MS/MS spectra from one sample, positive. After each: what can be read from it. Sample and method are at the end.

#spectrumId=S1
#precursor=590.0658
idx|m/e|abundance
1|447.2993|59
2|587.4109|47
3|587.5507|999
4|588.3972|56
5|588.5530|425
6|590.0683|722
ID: Likely inorganic or metal-containing ion. A better scan would help confirm this. Observed at 10.5 min.

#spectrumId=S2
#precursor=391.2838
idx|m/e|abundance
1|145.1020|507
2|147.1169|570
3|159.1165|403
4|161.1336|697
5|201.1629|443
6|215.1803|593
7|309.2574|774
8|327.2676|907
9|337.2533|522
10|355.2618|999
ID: The ion is C24H39O4+. Observed at 5.9 min.

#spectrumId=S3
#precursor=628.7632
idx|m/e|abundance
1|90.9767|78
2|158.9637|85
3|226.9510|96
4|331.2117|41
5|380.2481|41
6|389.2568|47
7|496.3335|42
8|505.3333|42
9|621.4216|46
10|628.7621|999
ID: Likely inorganic or metal-containing ion. A better scan would help confirm this. Observed at 10.9 min.

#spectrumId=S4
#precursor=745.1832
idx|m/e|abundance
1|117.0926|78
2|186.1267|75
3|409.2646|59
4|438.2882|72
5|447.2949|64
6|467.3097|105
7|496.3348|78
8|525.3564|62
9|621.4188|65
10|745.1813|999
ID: By mass alone: 117.0926 C6H13O2+. Formula: undetermined. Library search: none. Observed at 10.9 min.

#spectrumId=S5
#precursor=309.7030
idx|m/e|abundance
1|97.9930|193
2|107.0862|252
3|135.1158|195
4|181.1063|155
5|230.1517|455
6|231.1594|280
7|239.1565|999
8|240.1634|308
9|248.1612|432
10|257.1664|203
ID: By mass alone: 107.0862 C8H11+. Formula: undetermined. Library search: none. Observed at 7.8 min.

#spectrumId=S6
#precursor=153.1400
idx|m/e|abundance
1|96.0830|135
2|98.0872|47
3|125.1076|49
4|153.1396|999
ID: Ion formula probably C9H17N2+. A better scan would help confirm this. Observed at 11.0 min.

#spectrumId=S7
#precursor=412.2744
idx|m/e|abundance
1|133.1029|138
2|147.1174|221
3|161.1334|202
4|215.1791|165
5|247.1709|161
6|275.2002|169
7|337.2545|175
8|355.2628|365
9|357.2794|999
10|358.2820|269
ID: By mass alone: 161.1334 C12H17+, 147.1174 C11H15+, 133.1029 C10H13+. Formula: undetermined. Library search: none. Observed at 6.4 min.

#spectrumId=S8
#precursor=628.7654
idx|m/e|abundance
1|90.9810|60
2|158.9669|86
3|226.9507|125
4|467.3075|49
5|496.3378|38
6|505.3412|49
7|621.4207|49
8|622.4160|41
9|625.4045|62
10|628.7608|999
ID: Likely inorganic or metal-containing ion. A better scan would help confirm this. Observed at 10.9 min.

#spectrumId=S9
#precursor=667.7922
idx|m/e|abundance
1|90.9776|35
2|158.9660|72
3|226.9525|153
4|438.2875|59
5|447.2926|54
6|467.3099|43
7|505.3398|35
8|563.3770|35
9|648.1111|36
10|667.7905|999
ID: Likely inorganic or metal-containing ion. A better scan would help confirm this. Observed at 11.5 min.

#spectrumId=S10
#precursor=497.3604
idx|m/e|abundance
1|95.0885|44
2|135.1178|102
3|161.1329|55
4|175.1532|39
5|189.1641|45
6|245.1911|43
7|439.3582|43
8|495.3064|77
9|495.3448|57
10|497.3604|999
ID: Ion formula probably C30H50NaO4+. Observed at 6.8 min.
Peak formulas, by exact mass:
  497.3604 precursor
  245.1911 C17H25O+
  189.1641 C14H21+
  161.1329 C12H17+
  135.1178 C10H15+
Candidates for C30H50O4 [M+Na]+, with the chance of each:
  CC(C)CC1CC(C2CCC3C2(C)CCC2C4(C)CCC(O)C(C)(C)C4CC(O)C32C)C(=O)O1: 0.10
  something else: 0.90

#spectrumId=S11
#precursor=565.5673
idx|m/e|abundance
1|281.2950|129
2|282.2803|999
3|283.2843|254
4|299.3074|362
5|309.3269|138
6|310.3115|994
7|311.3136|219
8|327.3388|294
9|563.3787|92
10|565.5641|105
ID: Likely N-[2-(hexadecanoylamino)ethyl]octadecanamide, CCCCCCCCCCCCCCCCCC(=O)NCCNC(=O)CCCCCCCCCCCCCCC or a close isomer (C36H72N2O2, [M+H]+). Class: Fatty Acyls. Observed at 10.3 min.
Peak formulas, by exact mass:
  565.5641 precursor
  327.3388 C20H43N2O+
  310.3115 C20H40NO+
  309.3269 C20H41N2+
  299.3074 C18H39N2O+
  282.2803 C18H36NO+
  281.2950 C18H37N2+
Candidates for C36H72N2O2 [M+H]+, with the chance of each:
  N-[2-(hexadecanoylamino)ethyl]octadecanamide, CCCCCCCCCCCCCCCCCC(=O)NCCNC(=O)CCCCCCCCCCCCCCC: 0.73
  something else: 0.27

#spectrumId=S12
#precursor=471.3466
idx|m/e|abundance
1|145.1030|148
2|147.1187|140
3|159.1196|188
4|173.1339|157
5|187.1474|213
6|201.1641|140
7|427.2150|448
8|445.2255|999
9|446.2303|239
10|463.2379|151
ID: By mass alone: 173.1339 C13H17+, 147.1187 C11H15+, 145.1030 C11H13+. Formula: undetermined. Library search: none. Observed at 6.1 min.

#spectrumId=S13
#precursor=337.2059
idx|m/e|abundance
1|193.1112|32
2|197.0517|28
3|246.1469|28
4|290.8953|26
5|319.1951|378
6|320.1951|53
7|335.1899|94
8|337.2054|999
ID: Precursor loses H2O to 319.1951. Tentative formulas, best first: C19H30ClN2O+ 0.13. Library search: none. Observed at 7.0 min.

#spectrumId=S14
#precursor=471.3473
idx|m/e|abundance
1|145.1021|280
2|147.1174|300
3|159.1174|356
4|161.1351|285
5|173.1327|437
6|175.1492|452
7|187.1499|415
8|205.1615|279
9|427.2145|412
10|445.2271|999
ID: The ion is C30H47O4+. Observed at 6.1 min.

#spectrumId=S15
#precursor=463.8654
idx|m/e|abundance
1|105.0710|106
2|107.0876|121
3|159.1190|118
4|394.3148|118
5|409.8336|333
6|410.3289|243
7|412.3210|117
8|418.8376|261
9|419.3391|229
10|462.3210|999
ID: Precursor loses 3 H2O to 409.8336. By mass alone: 105.0710 C8H9+. Formula: undetermined. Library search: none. Observed at 5.5 min.

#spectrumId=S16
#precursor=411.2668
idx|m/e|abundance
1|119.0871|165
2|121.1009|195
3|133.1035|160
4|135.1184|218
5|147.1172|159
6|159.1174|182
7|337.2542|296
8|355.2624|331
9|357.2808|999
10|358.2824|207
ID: By mass alone: 159.1174 C12H15+, 147.1172 C11H15+, 135.1184 C10H15+, 119.0871 C9H11+. Formula: undetermined. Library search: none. Observed at 6.4 min.

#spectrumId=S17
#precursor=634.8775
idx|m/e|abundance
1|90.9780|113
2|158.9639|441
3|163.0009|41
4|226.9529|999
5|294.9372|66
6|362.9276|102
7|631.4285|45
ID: Likely inorganic or metal-containing ion. Observed at 11.6 min.

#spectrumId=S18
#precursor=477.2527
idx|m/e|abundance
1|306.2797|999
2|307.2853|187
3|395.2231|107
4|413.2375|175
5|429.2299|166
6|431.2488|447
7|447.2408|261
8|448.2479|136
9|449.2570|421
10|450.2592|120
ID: Precursor loses CH2O2 to 431.2488, CH2O2 + H2O to 413.2375. Formula: undetermined. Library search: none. Observed at 6.5 min.

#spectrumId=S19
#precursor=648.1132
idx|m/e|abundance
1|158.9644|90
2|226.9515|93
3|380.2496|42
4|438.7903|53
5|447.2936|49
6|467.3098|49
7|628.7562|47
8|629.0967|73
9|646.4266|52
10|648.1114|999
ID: Likely inorganic or metal-containing ion. A better scan would help confirm this. Observed at 11.2 min.

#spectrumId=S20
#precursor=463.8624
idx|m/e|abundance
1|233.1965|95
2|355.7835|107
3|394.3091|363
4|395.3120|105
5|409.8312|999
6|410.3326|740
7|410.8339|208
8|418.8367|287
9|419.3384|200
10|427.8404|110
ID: Precursor loses 3 H2O to 409.8312. Formula: undetermined. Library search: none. Observed at 5.8 min.

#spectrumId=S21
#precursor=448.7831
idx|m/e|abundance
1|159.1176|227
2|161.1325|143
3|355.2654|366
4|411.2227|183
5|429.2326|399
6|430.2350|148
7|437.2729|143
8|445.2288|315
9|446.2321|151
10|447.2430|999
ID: By mass alone: 159.1176 C12H15+. Formula: undetermined. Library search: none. Observed at 5.4 min.

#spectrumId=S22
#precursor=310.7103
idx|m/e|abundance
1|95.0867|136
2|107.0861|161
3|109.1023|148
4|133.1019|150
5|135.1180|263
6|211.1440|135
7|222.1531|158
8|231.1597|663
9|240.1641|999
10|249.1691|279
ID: By mass alone: 109.1023 C8H13+, 107.0861 C8H11+, 95.0867 C7H11+. Formula: undetermined. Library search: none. Observed at 7.6 min.

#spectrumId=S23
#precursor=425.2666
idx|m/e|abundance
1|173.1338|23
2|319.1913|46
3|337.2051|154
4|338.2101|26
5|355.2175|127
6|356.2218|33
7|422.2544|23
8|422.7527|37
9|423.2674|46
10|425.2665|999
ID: Ion formula probably C25H38NaO4+. A better scan would help confirm this. Observed at 7.1 min.

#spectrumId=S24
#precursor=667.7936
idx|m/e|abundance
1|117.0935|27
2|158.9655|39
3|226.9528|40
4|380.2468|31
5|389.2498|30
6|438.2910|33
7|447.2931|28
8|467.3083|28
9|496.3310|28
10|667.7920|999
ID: Likely inorganic or metal-containing ion. A better scan would help confirm this. Observed at 11.6 min.

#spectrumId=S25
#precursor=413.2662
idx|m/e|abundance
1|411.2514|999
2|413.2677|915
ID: Ion formula probably C24H38NaO4+. A better scan would help confirm this. Observed at 6.1 min.

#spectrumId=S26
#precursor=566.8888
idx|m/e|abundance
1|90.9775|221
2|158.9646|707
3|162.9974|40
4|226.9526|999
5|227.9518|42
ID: Likely inorganic or metal-containing ion. Observed at 11.6 min.

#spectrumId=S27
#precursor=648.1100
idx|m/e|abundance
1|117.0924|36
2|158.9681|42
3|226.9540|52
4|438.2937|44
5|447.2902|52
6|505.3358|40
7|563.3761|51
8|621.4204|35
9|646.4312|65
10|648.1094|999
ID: Likely inorganic or metal-containing ion. A better scan would help confirm this. Observed at 11.2 min.

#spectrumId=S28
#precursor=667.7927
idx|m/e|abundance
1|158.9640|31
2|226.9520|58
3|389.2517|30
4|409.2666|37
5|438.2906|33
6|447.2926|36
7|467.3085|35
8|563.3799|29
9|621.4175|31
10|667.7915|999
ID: Likely inorganic or metal-containing ion. A better scan would help confirm this. Observed at 11.6 min.

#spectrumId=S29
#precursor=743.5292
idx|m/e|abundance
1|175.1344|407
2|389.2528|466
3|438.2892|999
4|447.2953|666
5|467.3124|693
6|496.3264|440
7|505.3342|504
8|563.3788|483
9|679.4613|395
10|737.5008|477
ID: Formula: undetermined. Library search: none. Observed at 10.9 min.

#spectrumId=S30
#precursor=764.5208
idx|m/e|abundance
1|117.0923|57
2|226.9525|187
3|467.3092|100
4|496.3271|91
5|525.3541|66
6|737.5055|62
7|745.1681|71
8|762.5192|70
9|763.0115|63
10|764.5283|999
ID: By mass alone: 117.0923 C6H13O2+. Formula: undetermined. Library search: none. Observed at 11.3 min.

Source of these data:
Organism or sample type: Mus musculus
Instrument: maXis
Preparation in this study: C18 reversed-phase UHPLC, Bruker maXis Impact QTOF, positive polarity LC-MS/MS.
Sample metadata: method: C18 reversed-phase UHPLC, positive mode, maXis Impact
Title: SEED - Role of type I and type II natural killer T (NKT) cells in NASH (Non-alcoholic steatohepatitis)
